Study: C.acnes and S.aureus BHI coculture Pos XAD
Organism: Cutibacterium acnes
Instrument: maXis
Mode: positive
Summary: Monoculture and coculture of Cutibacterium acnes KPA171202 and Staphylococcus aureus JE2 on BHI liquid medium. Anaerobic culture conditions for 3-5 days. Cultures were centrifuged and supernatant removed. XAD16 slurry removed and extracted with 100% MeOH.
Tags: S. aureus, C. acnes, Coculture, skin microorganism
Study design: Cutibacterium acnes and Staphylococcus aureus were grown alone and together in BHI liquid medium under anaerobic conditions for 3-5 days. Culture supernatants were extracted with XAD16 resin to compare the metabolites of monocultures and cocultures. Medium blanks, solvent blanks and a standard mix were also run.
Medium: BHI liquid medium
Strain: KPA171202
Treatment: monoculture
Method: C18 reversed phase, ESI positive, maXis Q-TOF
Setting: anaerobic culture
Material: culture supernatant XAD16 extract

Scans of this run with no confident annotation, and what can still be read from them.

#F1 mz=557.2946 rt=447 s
(126.057, 7%)
(148.002, 19%)
(170.118, 17%) C9H16NO2+
(182.118, 8%) C10H16NO2+
(184.080, 12%)
(195.115, 13%)
(195.135, 8%) C7H19N2O4+
(225.121, 9%)
(229.152, 7%)
(231.098, 15%) C9H15N2O5+
(237.086, 9%) C11H13N2O4+
(245.118, 20%) C15H17O3+
(263.138, 100%) C14H19N2O3+
(264.140, 19%)
(295.167, 46%) C15H23N2O4+
(312.116, 7%)
(342.177, 10%)
(360.191, 77%) C19H26N3O4+
(361.197, 28%)
(413.262, 12%)
(427.269, 8%)
(455.266, 13%) C25H35N4O4+
(457.259, 9%)
(484.247, 9%) C26H34N3O6+ loss of C3H7NO
(502.252, 18%)
(536.228, 7%)
(554.247, 10%)
(555.252, 20%)
-> C29H41N4O7+; most likely C29H40N4O7 as [M+H]+. No structure assigned. This scan alone may not settle the call. Estimated probability 0.86.

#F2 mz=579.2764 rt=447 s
(102.059, 6%)
(126.024, 8%)
(155.085, 7%)
(170.067, 4%)
(183.146, 5%) C8H20N2NaO+
(188.076, 6%)
(208.064, 5%) C13H8N2O+•
(209.124, 5%) C6H17N4O4+
(213.101, 5%) C11H14N2NaO+
(215.141, 5%) C13H20NaO+
(217.140, 5%)
(223.077, 6%) C15H11O2+
(230.113, 5%) C9H16N3O4+
(235.107, 10%)
(244.127, 5%) C8H19N3NaO4+
(317.157, 6%)
(319.245, 8%) C24H31+
(335.163, 14%)
(337.254, 7%) C24H33O+
(338.257, 10%) C20H33N3Na+
(364.115, 5%)
(380.123, 5%)
(382.173, 35%) C19H25N3NaO4+
(383.168, 4%) C18H24N4NaO4+
(432.209, 43%) C20H31N3NaO6+
(433.219, 17%)
(462.267, 17%)
(579.281, 100%) C29H40N4NaO7+ precursor
-> Tentative composition C29H40N4NaO7+. This ion alone may not settle the call. Estimated probability 0.73.

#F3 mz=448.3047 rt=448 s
(120.085, 23%)
(133.066, 46%)
(135.118, 19%) C10H15+
(147.118, 25%) C11H15+
(157.103, 18%)
(158.083, 17%)
(159.118, 43%) C12H15+
(161.131, 22%)
(173.133, 32%) C13H17+
(175.112, 26%) C12H15O+
(175.149, 20%) C13H19+
(177.127, 24%) C12H17O+
(185.132, 24%)
(199.149, 46%) C15H19+
(201.164, 24%) C15H21+
(203.144, 16%) C14H19O+
(211.146, 24%)
(213.162, 28%)
(215.180, 18%) C16H23+
(227.144, 18%) C16H19O+
(263.177, 17%)
(319.241, 46%) C24H31+
(337.253, 100%) C24H33O+
(338.251, 30%) C23H32NO+
(339.278, 22%)
(355.261, 55%)
(412.280, 40%)
(430.294, 57%) C26H40NO4+ loss of H2O
-> C26H42NO5+; most likely C26H41NO5 as [M+H]+. No structure assigned. Class: Steroids and steroid derivatives. Estimated probability 0.81.

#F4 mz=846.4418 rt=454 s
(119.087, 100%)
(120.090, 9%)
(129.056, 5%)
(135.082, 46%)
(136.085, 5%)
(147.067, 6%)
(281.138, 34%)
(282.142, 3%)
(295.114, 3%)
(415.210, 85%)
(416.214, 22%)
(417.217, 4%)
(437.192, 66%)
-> By mass alone: 135.082 C9H11O+, 129.056 C6H9O3+. No formula scored well. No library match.

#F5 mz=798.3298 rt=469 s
(183.149, 5%) C10H19N2O+
(213.159, 3%) C11H21N2O2+
(229.152, 6%) C9H22N2NaO3+
(244.129, 7%)
(245.114, 6%)
(290.149, 3%) C13H21N3NaO3+
(302.170, 3%)
(337.252, 4%)
(362.134, 3%)
(395.260, 3%)
(411.176, 4%)
(459.186, 24%)
(460.186, 3%)
(462.270, 7%)
(463.271, 3%)
(483.202, 3%)
(528.206, 8%)
(538.275, 5%)
(539.270, 4%)
(560.269, 12%)
(561.264, 3%)
(568.264, 4%)
(574.212, 19%)
(575.221, 4%)
(665.286, 3%) C34H41N4O10+
(711.304, 7%) C34H43N6O11+ loss of CH6NNaO2
(736.347, 4%)
(798.330, 100%) C35H49N7NaO13+ precursor
-> Tentative composition C35H49N7NaO13+. This ion alone may not settle the call. Estimated probability 0.68.

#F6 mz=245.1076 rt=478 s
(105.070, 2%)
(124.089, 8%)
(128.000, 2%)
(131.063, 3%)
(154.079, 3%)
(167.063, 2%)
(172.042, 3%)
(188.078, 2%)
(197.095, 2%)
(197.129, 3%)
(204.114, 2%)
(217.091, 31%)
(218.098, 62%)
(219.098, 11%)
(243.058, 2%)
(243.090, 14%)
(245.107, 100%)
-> Tentative composition C17H13N2+. This scan alone may not settle the call.

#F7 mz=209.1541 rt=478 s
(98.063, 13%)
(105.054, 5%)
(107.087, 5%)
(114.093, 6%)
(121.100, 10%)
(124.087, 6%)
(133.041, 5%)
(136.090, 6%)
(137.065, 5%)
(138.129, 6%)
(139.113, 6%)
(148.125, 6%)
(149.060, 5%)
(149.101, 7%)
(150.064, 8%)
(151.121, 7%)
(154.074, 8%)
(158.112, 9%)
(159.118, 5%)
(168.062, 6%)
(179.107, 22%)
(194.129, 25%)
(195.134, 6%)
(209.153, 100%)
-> Composition C13H21O2+; not identified further. This scan alone may not settle the call.

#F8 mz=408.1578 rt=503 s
(139.079, 4%)
(149.035, 3%)
(149.062, 3%)
(156.019, 3%)
(168.074, 4%)
(169.079, 5%)
(169.864, 3%)
(170.061, 100%) C11H8NO+
(171.014, 14%)
(171.062, 7%)
(171.116, 5%) C13H15+
(178.088, 4%)
(179.043, 3%)
(180.110, 4%)
(211.146, 3%)
(215.085, 14%) C17H11+
(217.091, 5%)
(227.106, 4%)
(257.108, 3%)
(300.123, 6%) C17H18NO4+
(325.233, 4%)
(362.168, 7%)
-> Tentative composition C22H22N3O5+. This scan alone may not settle the call. Estimated probability 0.71.

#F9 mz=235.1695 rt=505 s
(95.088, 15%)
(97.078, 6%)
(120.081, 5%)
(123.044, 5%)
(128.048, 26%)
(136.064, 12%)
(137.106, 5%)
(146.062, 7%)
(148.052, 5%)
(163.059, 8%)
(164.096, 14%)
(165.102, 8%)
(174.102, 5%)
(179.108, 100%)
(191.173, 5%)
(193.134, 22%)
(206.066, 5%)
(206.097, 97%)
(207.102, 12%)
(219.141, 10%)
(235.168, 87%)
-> C15H22O2, seen as [M+H]+; assigned to 3,5-Ditert-butyl-4-hydroxybenzaldehyde, CC(C)(C)c1cc(C=O)cc(C(C)(C)C)c1O.

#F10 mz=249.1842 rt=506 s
(107.061, 6%)
(110.077, 6%)
(130.067, 6%)
(134.048, 5%)
(137.059, 28%)
(148.093, 5%)
(164.043, 6%)
(165.111, 8%)
(175.111, 9%)
(193.122, 100%) C12H17O2+ loss of C4H8
(194.129, 9%)
(234.093, 9%)
(249.183, 22%) C16H25O2+ precursor
-> Tentatively 3',5'-Bis(tert-butyl)-4'-hydroxyacetophenone, CC(=O)c1cc(C(C)(C)C)c(O)c(C(C)(C)C)c1 (C16H24O2, [M+H]+). This scan alone may not settle the call. Estimated probability 0.62.
Possible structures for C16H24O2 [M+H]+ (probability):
  3',5'-Bis(tert-butyl)-4'-hydroxyacetophenone, CC(=O)c1cc(C(C)(C)C)c(O)c(C(C)(C)C)c1, p=62%
  other, p=38%

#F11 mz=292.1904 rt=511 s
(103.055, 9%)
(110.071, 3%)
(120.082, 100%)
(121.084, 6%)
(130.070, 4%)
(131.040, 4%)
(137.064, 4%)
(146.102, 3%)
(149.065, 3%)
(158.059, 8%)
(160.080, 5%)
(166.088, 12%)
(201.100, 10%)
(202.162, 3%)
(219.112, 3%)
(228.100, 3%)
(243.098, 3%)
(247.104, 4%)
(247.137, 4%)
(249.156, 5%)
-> Composition C17H26NO3+; not identified further. This scan alone may not settle the call. Some main peaks are unassigned, so the spectrum may be mixed.

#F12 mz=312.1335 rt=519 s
(97.106, 4%)
(109.103, 10%)
(137.141, 5%)
(146.098, 4%)
(154.120, 5%)
(167.061, 21%) C11H7N2+
(185.071, 100%) C11H9N2O+
(186.077, 16%)
(188.102, 5%)
(194.071, 5%) C12H8N3+
(195.056, 5%) C12H7N2O+
(208.093, 4%)
(213.065, 34%) C12H9N2O2+ loss of C5H9NO
(241.101, 5%)
(248.119, 10%) C16H14N3+ loss of CH2O2 + H2O
(266.130, 75%) C16H16N3O+ loss of CH2O2
(267.136, 7%)
-> Tentatively CC(C)C(NC(=O)c1cc2c(cn1)[nH]c1ccccc12)C(=O)O (C17H17N3O3, [M+H]+). Estimated probability 0.56.
Possible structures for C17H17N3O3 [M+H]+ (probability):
  CC(C)C(NC(=O)c1cc2c(cn1)[nH]c1ccccc12)C(=O)O, p=56%
  CC(C)C(NC(=O)c1nccc2c1[nH]c1ccccc12)C(=O)O (in silico), p=5%
  other, p=39%

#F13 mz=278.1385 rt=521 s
(103.059, 7%)
(120.082, 60%) C8H10N+
(121.083, 9%)
(131.087, 4%)
(140.074, 6%)
(149.024, 100%) C8H5O3+
(149.061, 8%) C9H9O2+
(150.027, 12%)
(151.037, 4%)
(166.085, 6%)
(195.908, 5%)
(202.082, 4%)
(206.079, 6%)
(208.141, 4%)
(219.030, 4%)
(233.068, 4%)
(237.078, 5%)
(251.079, 6%)
(260.066, 4%)
-> C15H20NO4+; most likely C15H19NO4 as [M+H]+. No structure assigned. Class: Carboxylic acids and derivatives. This scan alone may not settle the call. Estimated probability 0.81.

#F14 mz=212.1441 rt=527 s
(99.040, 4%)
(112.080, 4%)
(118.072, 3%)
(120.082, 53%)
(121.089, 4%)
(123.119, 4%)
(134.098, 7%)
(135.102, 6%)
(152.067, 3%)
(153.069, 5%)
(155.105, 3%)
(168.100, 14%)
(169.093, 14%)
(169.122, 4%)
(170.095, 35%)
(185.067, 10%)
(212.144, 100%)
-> Composition C15H18N+; not identified further. This scan alone may not settle the call.

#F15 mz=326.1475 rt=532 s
(149.064, 3%)
(167.060, 20%)
(179.079, 5%)
(185.071, 100%) C11H9N2O+
(186.072, 10%)
(187.080, 4%)
(213.067, 50%) C12H9N2O2+
(214.064, 8%)
(222.101, 3%)
(224.085, 3%)
(280.144, 54%) C17H18N3O+ loss of CH2O2
(281.147, 12%)
(326.149, 5%) C18H20N3O3+ precursor
-> [M+H]+ of C18H19N3O3; a weak lead is CC(C)CC(NC(=O)c1cc2c(cn1)[nH]c1ccccc12)C(=O)O or something close to it. Class: Carboxylic acids and derivatives. Estimated probability 0.51.
Possible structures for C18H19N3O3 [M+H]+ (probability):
  CC(C)CC(NC(=O)c1cc2c(cn1)[nH]c1ccccc12)C(=O)O, p=51%
  CCC(C)C(NC(=O)c1cc2c(cn1)[nH]c1ccccc12)C(=O)O, p=7%
  other, p=42%

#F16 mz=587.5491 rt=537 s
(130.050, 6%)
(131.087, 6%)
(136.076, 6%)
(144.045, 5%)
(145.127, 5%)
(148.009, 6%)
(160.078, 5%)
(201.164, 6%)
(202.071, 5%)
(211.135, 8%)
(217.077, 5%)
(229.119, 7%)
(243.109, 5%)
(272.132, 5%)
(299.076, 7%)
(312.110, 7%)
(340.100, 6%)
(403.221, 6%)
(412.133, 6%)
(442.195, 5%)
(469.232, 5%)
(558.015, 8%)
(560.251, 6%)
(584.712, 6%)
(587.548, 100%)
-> Tentative composition C36H72N2NaO2+. This ion alone may not settle the call.

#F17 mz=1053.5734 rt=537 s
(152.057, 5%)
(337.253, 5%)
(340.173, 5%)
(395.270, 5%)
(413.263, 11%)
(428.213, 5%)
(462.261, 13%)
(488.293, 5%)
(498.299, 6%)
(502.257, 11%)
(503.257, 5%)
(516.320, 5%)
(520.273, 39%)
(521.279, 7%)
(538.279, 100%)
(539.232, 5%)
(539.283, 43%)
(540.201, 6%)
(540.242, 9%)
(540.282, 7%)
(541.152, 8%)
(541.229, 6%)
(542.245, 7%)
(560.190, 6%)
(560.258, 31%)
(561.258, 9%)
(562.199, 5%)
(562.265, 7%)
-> Composition C52H90N2NaO14S2+; not identified further. Some main peaks are unassigned, so the spectrum may be mixed.

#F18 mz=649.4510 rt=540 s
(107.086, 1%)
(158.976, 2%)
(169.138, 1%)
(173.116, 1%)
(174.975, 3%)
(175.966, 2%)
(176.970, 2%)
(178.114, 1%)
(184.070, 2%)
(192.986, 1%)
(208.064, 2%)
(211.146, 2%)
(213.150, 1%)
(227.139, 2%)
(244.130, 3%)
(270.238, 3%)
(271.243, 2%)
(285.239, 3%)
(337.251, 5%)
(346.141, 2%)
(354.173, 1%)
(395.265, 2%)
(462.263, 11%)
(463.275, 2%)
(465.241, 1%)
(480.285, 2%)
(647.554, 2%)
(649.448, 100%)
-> Tentative composition C32H66NaO11+. This ion alone may not settle the call.

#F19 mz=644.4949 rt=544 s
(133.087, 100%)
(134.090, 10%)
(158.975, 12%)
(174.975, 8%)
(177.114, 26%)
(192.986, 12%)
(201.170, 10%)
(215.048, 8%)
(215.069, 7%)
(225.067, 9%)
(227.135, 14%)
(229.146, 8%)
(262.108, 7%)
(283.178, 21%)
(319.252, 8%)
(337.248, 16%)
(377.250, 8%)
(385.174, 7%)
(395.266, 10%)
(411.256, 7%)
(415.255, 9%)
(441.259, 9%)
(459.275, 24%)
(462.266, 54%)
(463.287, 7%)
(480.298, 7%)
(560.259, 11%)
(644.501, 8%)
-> Tentative composition C32H70NO11+.
